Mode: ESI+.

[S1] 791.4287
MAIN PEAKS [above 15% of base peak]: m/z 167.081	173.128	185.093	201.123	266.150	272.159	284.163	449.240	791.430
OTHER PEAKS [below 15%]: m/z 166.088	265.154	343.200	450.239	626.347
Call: [M+H]+ of C37H58N8O11; a weak lead is CC(NC(=O)C(NC(=O)C(N)C(C)O)C(C)C)C(=O)NC(C)C(=O)N1CCCC1C(=O)NC(CO)C(=O)NC(C(=O)NC(Cc1ccccc1)C(=O)O)C(C)C or something close to it. Class: Polypeptides. Eluted at 3.8 min.
Structure candidates for C37H58N8O11 [M+H]+, most likely first: CC(NC(=O)C(NC(=O)C(N)C(C)O)C(C)C)C(=O)NC(C)C(=O)N1CCCC1C(=O)NC(CO)C(=O)NC(C(=O)NC(Cc1ccccc1)C(=O)O)C(C)C: 41%; CC(C)CC(NC(=O)C(N)CO)C(=O)NC(C)C(=O)NC(C)C(=O)N1CCCC1C(=O)NC(CO)C(=O)NC(C(=O)NC(Cc1ccccc1)C(=O)O)C(C)C (in silico): 4%; not listed: 55%
Fragment ions: 791.430 C37H59N8O11+ (precursor); 266.150 C13H20N3O3+; 265.154 C14H21N2O3+; 201.123 C9H17N2O3+; 185.093 C11H11N3+•; 173.128 C8H17N2O2+; 167.081 C8H11N2O2+

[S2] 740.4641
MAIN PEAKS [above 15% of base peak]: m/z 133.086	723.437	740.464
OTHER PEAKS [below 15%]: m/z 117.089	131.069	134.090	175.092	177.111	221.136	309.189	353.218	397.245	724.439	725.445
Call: Tentatively HO-PEG16-OH, OCCOCCOCCOCCOCCOCCOCCOCCOCCOCCOCCOCCOCCOCCOCCOCCO (C32H66O17, [M+NH4]+). Eluted at 3.8 min.
Structure candidates for C32H66O17 [M+NH4]+, most likely first: HO-PEG16-OH, OCCOCCOCCOCCOCCOCCOCCOCCOCCOCCOCCOCCOCCOCCOCCOCCO: 52%; not listed: 48%
Fragment ions: 740.464 C32H70NO17+ (precursor); 723.437 C32H67O17+ (loss of NH3); 397.245 C18H37O9+; 353.218 C16H33O8+; 309.189 C14H29O7+; 177.111 C8H17O4+; 133.086 C6H13O3+; 131.069 C6H11O3+

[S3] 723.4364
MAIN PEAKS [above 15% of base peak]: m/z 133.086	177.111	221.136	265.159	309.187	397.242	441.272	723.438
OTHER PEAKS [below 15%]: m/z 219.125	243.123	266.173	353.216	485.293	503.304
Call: Tentatively HO-PEG16-OH, OCCOCCOCCOCCOCCOCCOCCOCCOCCOCCOCCOCCOCCOCCOCCOCCO (C32H66O17, [M+H]+). Eluted at 3.8 min.
Structure candidates for C32H66O17 [M+H]+, most likely first: HO-PEG16-OH, OCCOCCOCCOCCOCCOCCOCCOCCOCCOCCOCCOCCOCCOCCOCCOCCO: 51%; not listed: 49%
Fragment ions: 723.438 C32H67O17+ (precursor); 503.304 C22H47O12+; 485.293 C22H45O11+; 441.272 C20H41O10+; 397.242 C18H37O9+; 353.216 C16H33O8+; 265.159 C19H21O+; 243.123 C12H19O5+; 177.111 C8H17O4+; 133.086 C6H13O3+

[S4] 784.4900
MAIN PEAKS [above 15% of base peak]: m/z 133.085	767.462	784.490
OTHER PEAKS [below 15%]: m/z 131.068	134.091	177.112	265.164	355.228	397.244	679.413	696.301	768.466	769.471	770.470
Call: Tentatively HO-PEG17-OH, OCCOCCOCCOCCOCCOCCOCCOCCOCCOCCOCCOCCOCCOCCOCCOCCOCCO (C34H70O18, [M+NH4]+). Class: Organooxygen compounds. Eluted at 3.9 min.
Structure candidates for C34H70O18 [M+NH4]+, most likely first: HO-PEG17-OH, OCCOCCOCCOCCOCCOCCOCCOCCOCCOCCOCCOCCOCCOCCOCCOCCOCCO: 52%; not listed: 48%
Fragment ions: 784.490 C34H74NO18+ (precursor); 767.462 C34H71O18+ (loss of NH3); 679.413 C30H63O16+ (loss of C4H11NO2); 397.244 C18H37O9+; 355.228 C23H31O3+; 265.164 C12H25O6+; 177.112 C8H17O4+; 133.085 C6H13O3+

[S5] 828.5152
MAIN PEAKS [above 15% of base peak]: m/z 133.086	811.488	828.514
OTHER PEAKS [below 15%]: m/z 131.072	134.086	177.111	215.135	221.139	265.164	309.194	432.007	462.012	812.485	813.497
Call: Best ion formula, uncertain: C36H78NO19+. Eluted at 3.9 min.
Fragment ions: 828.514 C36H78NO19+ (precursor); 812.485 C35H74NO19+ (loss of CH4); 811.488 C36H75O19+ (loss of NH3); 309.194 C17H27NO4+•; 265.164 C12H25O6+; 221.139 C10H21O5+; 133.086 C6H13O3+

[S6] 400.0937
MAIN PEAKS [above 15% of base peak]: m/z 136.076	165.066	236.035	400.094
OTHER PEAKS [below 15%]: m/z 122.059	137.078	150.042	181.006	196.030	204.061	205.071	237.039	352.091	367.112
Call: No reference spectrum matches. Formula candidates: C17H17F3N3O3S+ (score 0.46, explains 97%). Losses from the precursor: CH4S to 352.091. Eluted at 3.9 min.

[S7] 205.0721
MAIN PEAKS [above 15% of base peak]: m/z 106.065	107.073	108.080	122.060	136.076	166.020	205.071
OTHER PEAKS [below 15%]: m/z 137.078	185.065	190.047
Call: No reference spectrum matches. Formula candidates: C9H9N4O2+ (score 0.40, explains 54%). By mass alone: 108.080 C7H10N+. Eluted at 3.9 min.

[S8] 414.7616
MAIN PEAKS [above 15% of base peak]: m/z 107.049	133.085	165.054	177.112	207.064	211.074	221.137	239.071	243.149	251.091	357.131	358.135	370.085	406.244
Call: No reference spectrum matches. Formula: undetermined. Eluted at 3.9 min.

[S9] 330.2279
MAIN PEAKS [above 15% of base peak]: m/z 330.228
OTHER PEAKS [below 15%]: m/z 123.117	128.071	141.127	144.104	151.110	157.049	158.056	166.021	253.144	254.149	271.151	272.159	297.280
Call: Best ion formula, uncertain: C17H32NO5+. Class: Fatty Acyls. Eluted at 4.0 min.
Fragment ions: 330.228 C17H32NO5+ (precursor); 253.144 C14H21O4+ (loss of C3H11NO); 157.049 C7H9O4+ (loss of C10H23NO); 141.127 C9H17O+ (loss of C8H15NO4); 128.071 C6H10NO2+; 123.117 C9H15+

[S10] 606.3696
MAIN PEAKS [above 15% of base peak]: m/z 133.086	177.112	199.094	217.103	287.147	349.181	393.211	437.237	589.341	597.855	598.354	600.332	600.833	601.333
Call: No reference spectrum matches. Formula: undetermined. Losses from the precursor: NH3 to 589.341. Eluted at 4.0 min.

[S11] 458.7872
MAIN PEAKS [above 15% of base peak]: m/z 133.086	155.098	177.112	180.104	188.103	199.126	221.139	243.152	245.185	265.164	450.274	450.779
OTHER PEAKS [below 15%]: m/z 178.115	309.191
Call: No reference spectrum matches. Formula: undetermined. Eluted at 4.0 min.

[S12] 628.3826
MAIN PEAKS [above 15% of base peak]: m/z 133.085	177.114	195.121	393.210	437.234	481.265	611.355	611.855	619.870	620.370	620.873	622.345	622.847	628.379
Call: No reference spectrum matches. Formula: undetermined. Losses from the precursor: NH3 to 611.355. Eluted at 4.0 min.

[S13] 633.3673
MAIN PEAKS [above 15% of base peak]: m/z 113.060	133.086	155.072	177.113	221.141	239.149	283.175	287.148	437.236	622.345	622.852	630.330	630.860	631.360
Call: Best ion formula, uncertain: C28H57O15+. This scan alone may not settle the call. Eluted at 4.0 min.

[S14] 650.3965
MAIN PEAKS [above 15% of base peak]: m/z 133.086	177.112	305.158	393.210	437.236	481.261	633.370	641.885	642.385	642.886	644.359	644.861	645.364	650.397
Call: Best ion formula, uncertain: C28H60NO15+. This ion alone may not settle the call. Some main peaks are unassigned, so the spectrum may be mixed. Eluted at 4.0 min.

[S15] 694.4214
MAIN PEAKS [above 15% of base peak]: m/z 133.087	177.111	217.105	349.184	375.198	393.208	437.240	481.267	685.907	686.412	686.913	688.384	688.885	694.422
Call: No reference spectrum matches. Formula: undetermined. By mass alone: 133.087 C6H13O3+. Possible markers: 133.087 (polyethylene glycol unit). Eluted at 4.1 min.

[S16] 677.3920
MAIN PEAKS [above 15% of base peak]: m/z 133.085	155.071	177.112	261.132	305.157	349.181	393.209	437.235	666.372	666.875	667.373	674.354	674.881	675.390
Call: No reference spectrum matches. Formula: undetermined. By mass alone: 155.071 C8H11O3+. Eluted at 4.1 min.

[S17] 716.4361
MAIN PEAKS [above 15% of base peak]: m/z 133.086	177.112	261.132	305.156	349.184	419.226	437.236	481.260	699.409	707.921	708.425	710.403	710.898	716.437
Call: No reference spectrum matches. Formula: undetermined. Losses from the precursor: NH3 to 699.409. Eluted at 4.1 min.

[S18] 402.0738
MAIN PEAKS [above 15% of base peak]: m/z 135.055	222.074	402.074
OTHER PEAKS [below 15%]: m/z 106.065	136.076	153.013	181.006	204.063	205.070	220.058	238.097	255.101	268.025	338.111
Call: Likely Cc1c(OCC(F)(F)F)ccnc1CS(=O)(=O)c1nc2ccc(O)cc2[nH]1 (C16H14F3N3O4S, [M+H]+). Class: Benzimidazoles. Eluted at 4.1 min.
Structure candidates for C16H14F3N3O4S [M+H]+, most likely first: Cc1c(OCC(F)(F)F)ccnc1CS(=O)(=O)c1nc2ccc(O)cc2[nH]1: 71%; Cc1c(OCC(F)(F)F)cc[n+]([O-])c1CS(=O)(=O)c1nc2ccccc2[nH]1: 4%; not listed: 25%
Fragment ions: 402.074 C16H15F3N3O4S+ (precursor); 338.111 C16H15F3N3O2+ (loss of O2S); 238.097 C14H12N3O+ (loss of C2H3F3O3S); 135.055 C7H7N2O+ (*c1nc2ccc(O)cc2[nH]1)

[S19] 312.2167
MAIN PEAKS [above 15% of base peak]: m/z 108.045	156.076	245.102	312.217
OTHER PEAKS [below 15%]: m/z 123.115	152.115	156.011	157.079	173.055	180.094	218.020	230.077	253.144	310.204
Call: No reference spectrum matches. Formula: undetermined. Losses from the precursor: C3H9N to 253.144. By mass alone: 108.045 C6H6NO+. Eluted at 4.2 min.

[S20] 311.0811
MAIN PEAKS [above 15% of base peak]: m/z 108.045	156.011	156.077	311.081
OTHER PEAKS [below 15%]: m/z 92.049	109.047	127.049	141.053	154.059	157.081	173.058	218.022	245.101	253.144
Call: Likely Sulfadimethoxine, COc1cc(NS(=O)(=O)c2ccc(N)cc2)nc(OC)n1 (C12H14N4O4S, [M+H]+). Class: Benzene and substituted derivatives. Eluted at 4.3 min.
Structure candidates for C12H14N4O4S [M+H]+, most likely first: Sulfadimethoxine, COc1cc(NS(=O)(=O)c2ccc(N)cc2)nc(OC)n1: 77%; sulphamoprine, COc1cc(OC)nc(NS(=O)(=O)c2ccc(N)cc2)n1: 9%; Sulfadoxine, COc1ncnc(NS(=O)(=O)c2ccc(N)cc2)c1OC: 5%; not listed: 9%
Fragment ions: 311.081 C12H15N4O4S+ (precursor); 245.101 C12H13N4O2+ (loss of H2O2S); 218.022 C6H8N3O4S+ (*S(=O)(=O)Nc1cc(OC)nc(OC)n1); 173.058 C9H7N3O+•; 156.077 C6H10N3O2+ (*Nc1cc(OC)nc(OC)n1); 156.011 C6H6NO2S+ (*S(=O)(=O)c1ccc(N)cc1); 108.045 C6H6NO+; 92.049 C6H6N+ (*c1ccc(N)cc1)

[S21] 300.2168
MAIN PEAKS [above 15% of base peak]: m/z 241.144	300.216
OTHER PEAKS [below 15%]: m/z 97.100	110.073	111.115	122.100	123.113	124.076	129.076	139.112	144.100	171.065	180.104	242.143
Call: Tentatively the lipid CAR 9:1 (C16H29NO4, [M+H]+). This scan alone may not settle the call. Eluted at 4.3 min.
Fragment ions: 300.216 C16H30NO4+ (precursor); 241.144 C13H21O4+ (loss of C3H9N); 171.065 C8H11O4+ (loss of C8H19N); 139.112 C9H15O+ (loss of C7H15NO3); 124.076 C7H10NO+ (loss of C9H20O3)

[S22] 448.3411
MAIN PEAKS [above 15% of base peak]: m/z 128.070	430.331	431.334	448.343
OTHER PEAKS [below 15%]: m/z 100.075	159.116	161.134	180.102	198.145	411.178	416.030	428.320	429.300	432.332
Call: Composition C27H46NO4+; not identified further. Class: Steroids and steroid derivatives. This scan alone may not settle the call. Eluted at 4.3 min.
Fragment ions: 448.343 C27H46NO4+ (precursor); 430.331 C27H44NO3+ (loss of H2O); 180.102 C10H14NO2+; 159.116 C12H15+; 128.070 C6H10NO2+; 100.075 C5H10NO+

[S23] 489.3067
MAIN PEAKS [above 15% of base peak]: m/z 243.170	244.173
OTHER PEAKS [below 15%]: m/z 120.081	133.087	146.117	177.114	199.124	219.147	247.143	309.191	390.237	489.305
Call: C26H41N4O5+; most likely C26H40N4O5 as [M+H]+. No structure assigned. Class: Polypeptides. Eluted at 4.3 min.
Structure candidates for C26H40N4O5 [M+H]+, most likely first: COC(=O)C(CC(C)C)NC(=O)C1CCCN1C(=O)C(Cc1ccccc1)NC(=O)C(N)C(C)C (in silico): 17%; not listed: 83%
Fragment ions: 489.305 C26H41N4O5+ (precursor); 390.237 C21H32N3O4+ (loss of C5H9NO); 309.191 C15H25N4O3+ (loss of C11H16O2); 247.143 C14H19N2O2+; 243.170 C12H23N2O3+; 199.124 C13H15N2+; 146.117 C7H16NO2+; 120.081 C8H10N+

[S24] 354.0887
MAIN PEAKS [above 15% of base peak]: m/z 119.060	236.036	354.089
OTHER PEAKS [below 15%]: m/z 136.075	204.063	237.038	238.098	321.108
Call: Likely Cc1c(OCC(F)(F)F)ccnc1CSc1nc2ccccc2[nH]1 (C16H14F3N3OS, [M+H]+). Class: Benzimidazoles. Eluted at 4.4 min.
Structure candidates for C16H14F3N3OS [M+H]+, most likely first: Cc1c(OCC(F)(F)F)ccnc1CSc1nc2ccccc2[nH]1: 81%; not listed: 19%
Fragment ions: 354.089 C16H15F3N3OS+ (precursor); 238.098 C14H12N3O+ (loss of C2H3F3S); 136.075 C8H10NO+; 119.060 C7H7N2+ (*c1nc2ccccc2[nH]1)

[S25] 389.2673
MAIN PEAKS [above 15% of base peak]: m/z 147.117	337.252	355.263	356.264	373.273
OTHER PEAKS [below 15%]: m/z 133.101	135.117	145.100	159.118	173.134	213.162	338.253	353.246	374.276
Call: Composition C24H37O4+; not identified further. Eluted at 4.4 min.

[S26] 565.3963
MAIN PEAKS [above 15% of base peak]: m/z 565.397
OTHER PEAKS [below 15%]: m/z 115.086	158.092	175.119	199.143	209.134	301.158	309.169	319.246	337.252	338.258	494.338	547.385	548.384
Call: Likely Arg-CA, CC(CCC(=O)NC(CCCNC(=N)N)C(=O)O)C1CCC2C3C(O)CC4CC(O)CCC4(C)C3CC(O)C12C or a close isomer (C30H52N4O6, [M+H]+). Class: Steroids and steroid derivatives. Eluted at 4.5 min.
Structure candidates for C30H52N4O6 [M+H]+, most likely first: Arg-CA, CC(CCC(=O)NC(CCCNC(=N)N)C(=O)O)C1CCC2C3C(O)CC4CC(O)CCC4(C)C3CC(O)C12C: 26%; not listed: 74%
Fragment ions: 565.397 C30H53N4O6+ (precursor); 547.385 C30H51N4O5+ (loss of H2O); 494.338 C30H44N3O3+ (loss of H9NO3); 338.258 C19H34N2O3+•; 301.158 C22H21O+; 199.143 C10H19N2O2+; 175.119 C6H15N4O2+; 158.092 C6H12N3O2+; 115.086 C5H11N2O+

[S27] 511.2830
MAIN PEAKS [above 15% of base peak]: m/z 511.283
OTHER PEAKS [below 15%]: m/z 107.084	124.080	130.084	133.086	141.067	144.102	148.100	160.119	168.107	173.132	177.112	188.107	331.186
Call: C26H43N2O6S+; most likely C26H42N2O6S as [M+H]+. No structure assigned. This scan alone may not settle the call. Eluted at 4.5 min.
Structure candidates for C26H42N2O6S [M+H]+, most likely first: Leukotriene d4 methyl ester, CCCCCC=CCC=CC=CC=CC(SCC(N)C(=O)NCC(=O)O)C(O)CCCC(=O)OC: 25%; not listed: 75%
Fragment ions: 511.283 C26H43N2O6S+ (precursor); 188.107 C12H14NO+; 173.132 C13H17+; 148.100 C9H12N2+•; 144.102 C7H14NO2+

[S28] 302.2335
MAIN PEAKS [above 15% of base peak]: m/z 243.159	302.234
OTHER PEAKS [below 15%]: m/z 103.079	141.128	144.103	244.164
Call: Best ion formula, uncertain: C16H32NO4+. This scan alone may not settle the call. Eluted at 4.5 min.
Fragment ions: 302.234 C16H32NO4+ (precursor); 243.159 C13H23O4+ (loss of C3H9N); 141.128 C9H17O+ (loss of C7H15NO3)

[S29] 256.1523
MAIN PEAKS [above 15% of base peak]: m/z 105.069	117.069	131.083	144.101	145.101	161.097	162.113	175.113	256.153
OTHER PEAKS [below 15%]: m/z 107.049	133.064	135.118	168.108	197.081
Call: Best ion formula, uncertain: C13H22NO4+. Eluted at 4.5 min.
Fragment ions: 256.153 C13H22NO4+ (precursor); 197.081 C10H13O4+ (loss of C3H9N); 162.113 C7H16NO3+ (loss of C6H6O); 161.097 C11H13O+ (loss of C2H9NO3); 145.101 C11H13+ (loss of C2H9NO4); 144.101 C7H14NO2+ (loss of C6H8O2); 133.064 C9H9O+ (loss of C4H13NO3); 117.069 C9H9+ (loss of C4H13NO4); 107.049 C7H7O+ (loss of C6H15NO3); 105.069 C8H9+ (loss of C5H13NO4)

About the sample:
Organism or sample type: Homo sapiens
Mass spectrometer: maXis
Study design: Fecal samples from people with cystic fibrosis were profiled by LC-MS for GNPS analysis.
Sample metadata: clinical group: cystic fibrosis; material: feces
Data set: CF Fecal study
MassIVE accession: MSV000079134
